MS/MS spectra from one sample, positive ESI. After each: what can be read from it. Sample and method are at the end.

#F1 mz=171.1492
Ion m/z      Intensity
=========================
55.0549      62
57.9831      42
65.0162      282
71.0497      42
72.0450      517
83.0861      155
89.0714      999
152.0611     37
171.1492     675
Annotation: Fragments with one fitting formula: 89.0714 C3H9N2O+, 83.0861 C6H11+, 72.0450 C3H6NO+, 55.0549 C4H7+. Eluted at 0.5 min.

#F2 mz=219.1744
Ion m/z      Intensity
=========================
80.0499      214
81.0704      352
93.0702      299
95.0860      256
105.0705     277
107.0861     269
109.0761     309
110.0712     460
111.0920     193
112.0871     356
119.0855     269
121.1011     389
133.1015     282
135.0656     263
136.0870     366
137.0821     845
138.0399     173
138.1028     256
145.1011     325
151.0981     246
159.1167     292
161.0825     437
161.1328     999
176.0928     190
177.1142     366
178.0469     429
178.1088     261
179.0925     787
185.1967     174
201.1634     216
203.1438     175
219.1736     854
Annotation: Fragments with one fitting formula: 145.1011 C11H13+, 119.0855 C9H11+, 107.0861 C8H11+, 105.0705 C8H9+, 95.0860 C7H11+, 93.0702 C7H9+, 81.0704 C6H9+. Eluted at 0.8 min.

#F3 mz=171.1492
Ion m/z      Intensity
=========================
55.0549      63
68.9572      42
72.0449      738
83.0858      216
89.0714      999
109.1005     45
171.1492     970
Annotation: Fragments with one fitting formula: 89.0714 C3H9N2O+, 83.0858 C6H11+, 72.0449 C3H6NO+, 55.0549 C4H7+. Eluted at 0.1 min.

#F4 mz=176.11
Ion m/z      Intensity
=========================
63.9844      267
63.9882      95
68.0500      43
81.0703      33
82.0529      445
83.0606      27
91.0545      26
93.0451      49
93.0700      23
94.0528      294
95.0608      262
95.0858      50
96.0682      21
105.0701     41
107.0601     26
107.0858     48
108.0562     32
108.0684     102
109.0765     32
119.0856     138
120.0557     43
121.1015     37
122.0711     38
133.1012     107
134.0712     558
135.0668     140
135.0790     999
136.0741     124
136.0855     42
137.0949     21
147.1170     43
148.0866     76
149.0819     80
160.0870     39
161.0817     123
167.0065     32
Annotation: Unknown. Eluted at 0.8 min.

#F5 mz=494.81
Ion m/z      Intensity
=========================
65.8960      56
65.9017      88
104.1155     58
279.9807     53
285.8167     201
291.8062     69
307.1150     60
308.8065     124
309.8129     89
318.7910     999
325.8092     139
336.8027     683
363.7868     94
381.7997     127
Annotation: Likely inorganic or metal-containing ion. Eluted at 0.8 min.

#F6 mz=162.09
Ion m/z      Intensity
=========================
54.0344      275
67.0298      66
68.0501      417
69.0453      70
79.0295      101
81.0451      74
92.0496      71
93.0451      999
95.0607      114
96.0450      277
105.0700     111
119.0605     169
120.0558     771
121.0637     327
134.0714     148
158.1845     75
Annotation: Fragments with one fitting formula: 134.0714 C7H8N3+, 120.0558 C6H6N3+, 119.0605 C7H7N2+, 105.0700 C8H9+, 96.0450 C5H6NO+, 95.0607 C5H7N2+, 93.0451 C5H5N2+, 92.0496 C6H6N+, 68.0501 C4H6N+, 54.0344 C3H4N+. Eluted at 0.8 min.

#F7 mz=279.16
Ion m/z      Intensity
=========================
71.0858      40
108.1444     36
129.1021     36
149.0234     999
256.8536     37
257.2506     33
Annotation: Unknown. Eluted at 0.8 min.

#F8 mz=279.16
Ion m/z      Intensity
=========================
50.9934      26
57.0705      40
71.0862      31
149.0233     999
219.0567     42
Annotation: No confident match or formula. Eluted at 0.3 min.

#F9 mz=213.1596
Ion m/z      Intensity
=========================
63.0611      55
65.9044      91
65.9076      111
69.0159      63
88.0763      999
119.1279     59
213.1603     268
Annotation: Fragments with one fitting formula: 88.0763 C4H10NO+. Eluted at 0.3 min.

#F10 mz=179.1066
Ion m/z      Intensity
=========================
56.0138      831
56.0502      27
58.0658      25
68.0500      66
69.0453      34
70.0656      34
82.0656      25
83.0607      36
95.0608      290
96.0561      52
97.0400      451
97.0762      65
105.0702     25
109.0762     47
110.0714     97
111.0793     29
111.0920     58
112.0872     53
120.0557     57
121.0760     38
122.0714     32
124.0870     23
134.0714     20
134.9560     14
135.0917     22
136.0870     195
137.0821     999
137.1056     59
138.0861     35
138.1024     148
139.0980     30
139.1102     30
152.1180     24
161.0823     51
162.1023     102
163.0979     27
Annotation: Fragments with one fitting formula: 162.1023 C9H12N3+, 138.1024 C7H12N3+, 136.0870 C7H10N3+, 120.0557 C6H6N3+, 112.0872 C5H10N3+, 111.0920 C6H11N2+, 110.0714 C5H8N3+. Eluted at 0.8 min.

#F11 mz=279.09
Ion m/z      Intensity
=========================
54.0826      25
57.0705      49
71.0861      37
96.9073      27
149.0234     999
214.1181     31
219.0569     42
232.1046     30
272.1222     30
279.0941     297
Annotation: Not annotated. Eluted at 0.3 min.

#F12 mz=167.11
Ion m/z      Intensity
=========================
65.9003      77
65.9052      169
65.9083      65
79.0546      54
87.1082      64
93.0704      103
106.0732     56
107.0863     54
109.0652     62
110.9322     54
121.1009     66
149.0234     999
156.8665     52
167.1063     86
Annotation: No confident match or formula. Eluted at 0.3 min.

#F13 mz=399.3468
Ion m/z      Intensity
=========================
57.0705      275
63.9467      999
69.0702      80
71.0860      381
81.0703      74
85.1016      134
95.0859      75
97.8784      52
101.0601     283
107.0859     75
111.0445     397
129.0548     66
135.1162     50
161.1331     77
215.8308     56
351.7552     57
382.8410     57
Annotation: Fragments with one fitting formula: 129.0548 C6H9O3+, 111.0445 C6H7O2+, 107.0859 C8H11+, 101.0601 C5H9O2+, 95.0859 C7H11+, 85.1016 C6H13+, 81.0703 C6H9+, 71.0860 C5H11+, 69.0702 C5H9+, 57.0705 C4H9+. Eluted at 0.8 min.

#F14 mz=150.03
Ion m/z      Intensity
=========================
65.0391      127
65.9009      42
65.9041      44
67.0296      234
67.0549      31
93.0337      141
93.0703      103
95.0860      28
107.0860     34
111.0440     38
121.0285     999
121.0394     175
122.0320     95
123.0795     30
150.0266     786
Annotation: Fragments with one fitting formula: 93.0337 C6H5O+, 67.0296 C3H3N2+. Eluted at 0.6 min.

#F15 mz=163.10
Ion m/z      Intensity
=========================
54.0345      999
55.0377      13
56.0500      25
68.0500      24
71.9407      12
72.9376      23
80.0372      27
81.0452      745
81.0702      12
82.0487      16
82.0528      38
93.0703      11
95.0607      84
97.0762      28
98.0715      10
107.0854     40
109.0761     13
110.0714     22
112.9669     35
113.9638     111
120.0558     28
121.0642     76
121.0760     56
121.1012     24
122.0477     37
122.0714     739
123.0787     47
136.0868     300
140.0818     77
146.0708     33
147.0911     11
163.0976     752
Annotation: Fragments with one fitting formula: 95.0607 C5H7N2+, 81.0452 C4H5N2+, 54.0345 C3H4N+. Eluted at 0.8 min.

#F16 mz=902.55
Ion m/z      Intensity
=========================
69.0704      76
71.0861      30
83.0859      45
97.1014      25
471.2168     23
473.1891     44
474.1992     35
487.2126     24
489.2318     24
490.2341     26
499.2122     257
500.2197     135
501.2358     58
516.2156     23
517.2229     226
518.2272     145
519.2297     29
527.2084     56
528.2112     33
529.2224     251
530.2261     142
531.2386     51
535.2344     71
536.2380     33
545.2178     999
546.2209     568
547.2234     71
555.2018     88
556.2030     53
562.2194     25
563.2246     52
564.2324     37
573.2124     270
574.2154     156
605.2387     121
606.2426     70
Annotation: Ion C55H73N4O7+, likely [M+H]+ of C55H72N4O7; structure open. What was isolated is the M+1 isotope of that ion. Eluted at 0.8 min.

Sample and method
Organism or sample type: Euphorbiaceae
Acquired on: Q-Exactive Plus
Preparation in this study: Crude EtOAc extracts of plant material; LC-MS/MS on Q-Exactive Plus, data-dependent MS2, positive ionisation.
Extract: ethyl acetate
Material: plant crude extract
Setting: New Caledonia
Method: Q-Exactive Plus, ddMS2, positive mode
Project: New Caledonian Euphorbiaceae part2
Repository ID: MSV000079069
